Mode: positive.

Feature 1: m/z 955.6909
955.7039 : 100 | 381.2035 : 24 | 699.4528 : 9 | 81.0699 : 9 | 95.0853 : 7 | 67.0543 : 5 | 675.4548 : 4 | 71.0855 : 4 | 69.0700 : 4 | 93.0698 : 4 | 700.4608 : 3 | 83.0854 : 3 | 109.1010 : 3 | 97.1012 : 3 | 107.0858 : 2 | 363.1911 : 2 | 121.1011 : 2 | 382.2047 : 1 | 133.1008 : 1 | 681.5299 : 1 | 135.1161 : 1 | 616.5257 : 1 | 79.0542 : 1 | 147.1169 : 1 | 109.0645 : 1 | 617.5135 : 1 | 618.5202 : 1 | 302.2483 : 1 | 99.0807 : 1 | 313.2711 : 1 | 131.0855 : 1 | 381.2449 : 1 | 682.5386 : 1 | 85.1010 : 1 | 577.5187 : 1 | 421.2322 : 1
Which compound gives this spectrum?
Small ions: 133.1008 C10H13+, 121.1011 C9H13+, 109.1010 C8H13+, 107.0858 C8H11+, 97.1012 C7H13+, 95.0853 C7H11+, 93.0698 C7H9+, 83.0854 C6H11+, 81.0699 C6H9+, 71.0855 C5H11+, 69.0700 C5H9+, 67.0543 C5H7+. Formula: undetermined. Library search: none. Elutes at 10.9 min.

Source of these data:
Acquired on: Q Exactive
Run type: standard
Method: C18 positive ESI Q Exactive Plus
Title: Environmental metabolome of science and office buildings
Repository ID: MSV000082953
